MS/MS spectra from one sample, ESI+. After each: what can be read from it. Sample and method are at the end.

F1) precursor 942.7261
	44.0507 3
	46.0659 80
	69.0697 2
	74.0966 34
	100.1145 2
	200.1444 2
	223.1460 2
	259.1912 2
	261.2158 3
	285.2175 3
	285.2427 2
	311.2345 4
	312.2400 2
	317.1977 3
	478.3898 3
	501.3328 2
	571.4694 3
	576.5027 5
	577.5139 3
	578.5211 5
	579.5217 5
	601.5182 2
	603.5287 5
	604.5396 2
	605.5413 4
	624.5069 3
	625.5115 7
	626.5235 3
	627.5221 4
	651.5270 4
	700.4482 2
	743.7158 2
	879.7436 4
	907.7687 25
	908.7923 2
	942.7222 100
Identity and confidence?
Small ions: 74.0966 C4H12N+, 46.0659 C2H8N+. No formula scored well. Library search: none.

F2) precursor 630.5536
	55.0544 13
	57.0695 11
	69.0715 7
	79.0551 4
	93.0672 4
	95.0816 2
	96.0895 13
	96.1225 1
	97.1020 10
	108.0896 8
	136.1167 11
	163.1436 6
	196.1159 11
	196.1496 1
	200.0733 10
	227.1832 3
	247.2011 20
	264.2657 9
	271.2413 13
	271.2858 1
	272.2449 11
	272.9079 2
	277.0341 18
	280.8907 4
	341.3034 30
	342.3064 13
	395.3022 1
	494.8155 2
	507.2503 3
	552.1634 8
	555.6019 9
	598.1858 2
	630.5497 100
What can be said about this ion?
Small ions: 163.1436 C7H19N2O2+, 57.0695 C4H9+, 55.0544 C4H7+. No formula scored well. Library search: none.

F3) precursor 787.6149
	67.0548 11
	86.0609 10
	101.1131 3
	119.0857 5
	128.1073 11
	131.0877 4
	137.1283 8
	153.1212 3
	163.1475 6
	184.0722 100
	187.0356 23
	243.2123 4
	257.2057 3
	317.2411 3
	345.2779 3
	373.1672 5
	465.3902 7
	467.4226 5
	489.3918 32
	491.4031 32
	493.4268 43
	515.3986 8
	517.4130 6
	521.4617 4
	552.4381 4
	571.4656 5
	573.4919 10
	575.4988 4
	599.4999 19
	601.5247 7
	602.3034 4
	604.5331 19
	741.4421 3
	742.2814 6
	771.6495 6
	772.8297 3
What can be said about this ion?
Small ions: 163.1475 C12H19+, 128.1073 C7H14NO+, 119.0857 C9H11+, 67.0548 C5H7+. No formula scored well. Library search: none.

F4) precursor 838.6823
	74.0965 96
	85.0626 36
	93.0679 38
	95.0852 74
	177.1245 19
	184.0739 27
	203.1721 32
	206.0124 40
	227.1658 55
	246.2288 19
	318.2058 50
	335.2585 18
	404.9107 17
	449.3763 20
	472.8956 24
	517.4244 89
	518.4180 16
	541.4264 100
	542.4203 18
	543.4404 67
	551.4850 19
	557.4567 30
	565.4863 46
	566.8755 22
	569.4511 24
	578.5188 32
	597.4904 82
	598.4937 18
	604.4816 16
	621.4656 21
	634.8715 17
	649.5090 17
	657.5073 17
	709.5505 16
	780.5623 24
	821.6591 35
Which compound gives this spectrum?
Neutral losses: NH3 to 821.6591. Small ions: 95.0852 C7H11+, 74.0965 C4H12N+. No formula scored well. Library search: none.

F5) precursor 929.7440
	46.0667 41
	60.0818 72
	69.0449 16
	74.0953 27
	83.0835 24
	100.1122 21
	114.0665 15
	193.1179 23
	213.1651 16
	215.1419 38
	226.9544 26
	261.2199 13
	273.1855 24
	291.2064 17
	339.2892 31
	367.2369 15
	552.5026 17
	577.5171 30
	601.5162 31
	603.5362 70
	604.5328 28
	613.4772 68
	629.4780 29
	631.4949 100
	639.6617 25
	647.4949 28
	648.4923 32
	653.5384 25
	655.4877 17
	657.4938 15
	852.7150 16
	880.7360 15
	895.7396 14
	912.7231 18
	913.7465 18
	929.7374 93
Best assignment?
Small ions: 100.1122 C6H14N+, 69.0449 C3H5N2+. No formula scored well. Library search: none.

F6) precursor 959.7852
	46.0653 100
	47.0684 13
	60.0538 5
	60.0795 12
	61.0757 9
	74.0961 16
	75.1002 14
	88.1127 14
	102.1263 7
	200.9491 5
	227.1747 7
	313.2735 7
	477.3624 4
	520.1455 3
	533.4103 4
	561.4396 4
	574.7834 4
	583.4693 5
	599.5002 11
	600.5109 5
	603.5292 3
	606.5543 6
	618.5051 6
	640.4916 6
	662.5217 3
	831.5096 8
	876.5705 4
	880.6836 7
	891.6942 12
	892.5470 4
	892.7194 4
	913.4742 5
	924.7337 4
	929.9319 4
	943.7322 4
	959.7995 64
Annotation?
Small ions: 88.1127 C5H14N+, 74.0961 C4H12N+, 61.0757 C2H9N2+, 46.0653 C2H8N+. No formula scored well. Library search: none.

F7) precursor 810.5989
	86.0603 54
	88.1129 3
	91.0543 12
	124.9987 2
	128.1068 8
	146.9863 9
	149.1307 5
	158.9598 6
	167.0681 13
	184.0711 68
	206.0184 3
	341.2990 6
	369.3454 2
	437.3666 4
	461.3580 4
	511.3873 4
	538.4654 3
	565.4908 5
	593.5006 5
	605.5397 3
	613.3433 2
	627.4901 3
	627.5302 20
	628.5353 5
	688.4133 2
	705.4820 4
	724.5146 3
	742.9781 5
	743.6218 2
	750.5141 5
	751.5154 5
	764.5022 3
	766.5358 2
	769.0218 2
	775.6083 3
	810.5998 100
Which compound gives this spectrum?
The ion is C46H85NO8P+.

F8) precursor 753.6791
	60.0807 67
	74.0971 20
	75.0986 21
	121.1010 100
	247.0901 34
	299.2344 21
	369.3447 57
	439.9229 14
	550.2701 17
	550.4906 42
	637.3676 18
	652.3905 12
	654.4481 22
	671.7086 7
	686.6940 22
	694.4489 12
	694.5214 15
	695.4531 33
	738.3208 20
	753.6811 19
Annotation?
Small ions: 121.1010 C9H13+, 74.0971 C4H12N+, 60.0807 C3H10N+. No formula scored well. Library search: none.

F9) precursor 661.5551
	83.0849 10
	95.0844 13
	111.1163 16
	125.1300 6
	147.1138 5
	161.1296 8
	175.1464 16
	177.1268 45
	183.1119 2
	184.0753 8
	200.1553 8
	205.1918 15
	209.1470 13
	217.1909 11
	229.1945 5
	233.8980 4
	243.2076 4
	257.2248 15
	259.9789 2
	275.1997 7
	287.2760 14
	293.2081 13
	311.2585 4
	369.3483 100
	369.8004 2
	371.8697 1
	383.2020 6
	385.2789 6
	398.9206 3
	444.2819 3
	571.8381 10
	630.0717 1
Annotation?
Small ions: 111.1163 C8H15+, 83.0849 C6H11+. No formula scored well. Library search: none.

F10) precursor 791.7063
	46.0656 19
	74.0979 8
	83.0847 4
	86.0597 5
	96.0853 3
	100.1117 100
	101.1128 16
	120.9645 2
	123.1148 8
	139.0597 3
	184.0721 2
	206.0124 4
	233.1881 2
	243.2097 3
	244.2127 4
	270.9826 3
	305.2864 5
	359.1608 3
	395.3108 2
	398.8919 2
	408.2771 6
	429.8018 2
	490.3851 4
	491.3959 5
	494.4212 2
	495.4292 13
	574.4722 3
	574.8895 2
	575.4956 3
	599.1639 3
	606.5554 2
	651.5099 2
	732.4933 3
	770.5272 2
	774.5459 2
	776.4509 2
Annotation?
Small ions: 100.1117 C6H14N+, 86.0597 C4H8NO+, 46.0656 C2H8N+. No formula scored well. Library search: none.

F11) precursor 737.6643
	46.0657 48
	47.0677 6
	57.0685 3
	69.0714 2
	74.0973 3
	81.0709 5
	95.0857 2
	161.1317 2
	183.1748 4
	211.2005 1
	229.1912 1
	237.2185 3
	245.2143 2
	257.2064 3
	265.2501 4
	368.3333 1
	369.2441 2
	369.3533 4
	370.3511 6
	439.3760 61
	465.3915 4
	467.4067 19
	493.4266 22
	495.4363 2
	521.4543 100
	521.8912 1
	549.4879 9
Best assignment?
C46H89O6+; most likely C46H88O6 as [M+H]+. No structure assigned. Likely class: Glycerolipids. Confidence 0.82.
Peaks: 439.3760 C27H51O4+; 465.3915 C29H53O4+; 467.4067 C29H55O4+; 493.4266 C31H57O4+; 521.4543 C33H61O4+; 549.4879 C35H65O4+

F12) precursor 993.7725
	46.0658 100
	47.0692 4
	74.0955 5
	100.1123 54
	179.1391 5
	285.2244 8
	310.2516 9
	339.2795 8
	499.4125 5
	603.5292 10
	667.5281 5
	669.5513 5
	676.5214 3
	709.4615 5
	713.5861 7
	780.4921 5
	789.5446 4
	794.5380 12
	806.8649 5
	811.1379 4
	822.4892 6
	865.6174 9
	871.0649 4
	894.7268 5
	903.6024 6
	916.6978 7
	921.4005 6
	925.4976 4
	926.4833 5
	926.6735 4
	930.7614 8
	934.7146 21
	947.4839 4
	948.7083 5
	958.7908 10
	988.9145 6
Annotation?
Small ions: 100.1123 C6H14N+, 74.0955 C4H12N+, 46.0658 C2H8N+. No formula scored well. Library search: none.

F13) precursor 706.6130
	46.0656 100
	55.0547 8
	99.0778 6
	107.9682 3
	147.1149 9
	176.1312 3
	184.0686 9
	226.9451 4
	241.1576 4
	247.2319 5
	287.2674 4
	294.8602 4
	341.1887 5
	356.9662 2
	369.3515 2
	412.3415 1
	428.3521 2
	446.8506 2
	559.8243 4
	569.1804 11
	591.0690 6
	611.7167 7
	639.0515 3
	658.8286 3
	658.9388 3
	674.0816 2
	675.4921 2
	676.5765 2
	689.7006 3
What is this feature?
Small ions: 55.0547 C4H7+, 46.0656 C2H8N+. No formula scored well. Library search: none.

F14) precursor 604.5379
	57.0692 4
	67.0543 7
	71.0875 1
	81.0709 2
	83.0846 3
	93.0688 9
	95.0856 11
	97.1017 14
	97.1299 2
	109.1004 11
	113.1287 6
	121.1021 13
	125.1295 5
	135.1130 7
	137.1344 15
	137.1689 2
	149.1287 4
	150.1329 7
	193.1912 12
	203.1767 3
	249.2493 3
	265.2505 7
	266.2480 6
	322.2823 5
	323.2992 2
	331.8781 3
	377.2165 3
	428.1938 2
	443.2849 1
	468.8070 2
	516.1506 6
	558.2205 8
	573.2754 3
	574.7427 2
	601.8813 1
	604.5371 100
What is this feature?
Small ions: 109.1004 C8H13+, 97.1017 C7H13+, 95.0856 C7H11+, 83.0846 C6H11+, 67.0543 C5H7+, 57.0692 C4H9+. No formula scored well. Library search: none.

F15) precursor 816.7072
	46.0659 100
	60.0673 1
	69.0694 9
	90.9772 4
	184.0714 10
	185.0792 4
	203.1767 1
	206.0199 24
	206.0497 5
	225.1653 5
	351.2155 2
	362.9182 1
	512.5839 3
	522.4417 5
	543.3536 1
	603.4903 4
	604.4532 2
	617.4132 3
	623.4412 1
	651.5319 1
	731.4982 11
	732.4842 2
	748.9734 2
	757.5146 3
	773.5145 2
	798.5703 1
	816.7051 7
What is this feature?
Small ions: 69.0694 C5H9+, 46.0659 C2H8N+. No formula scored well. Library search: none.

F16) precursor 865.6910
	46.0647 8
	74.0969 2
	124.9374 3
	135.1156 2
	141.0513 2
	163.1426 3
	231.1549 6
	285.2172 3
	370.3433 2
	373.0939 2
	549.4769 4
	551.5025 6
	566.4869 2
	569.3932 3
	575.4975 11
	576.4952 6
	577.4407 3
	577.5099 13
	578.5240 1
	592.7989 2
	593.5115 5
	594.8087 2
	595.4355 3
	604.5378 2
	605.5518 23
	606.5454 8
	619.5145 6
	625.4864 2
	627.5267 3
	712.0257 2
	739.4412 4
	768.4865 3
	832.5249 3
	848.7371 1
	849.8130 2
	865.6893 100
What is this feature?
Small ions: 74.0969 C4H12N+, 46.0647 C2H8N+. No formula scored well. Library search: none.

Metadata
Source: Homo sapiens
Instrument: 6545 Q-TOF LC/MS
Title: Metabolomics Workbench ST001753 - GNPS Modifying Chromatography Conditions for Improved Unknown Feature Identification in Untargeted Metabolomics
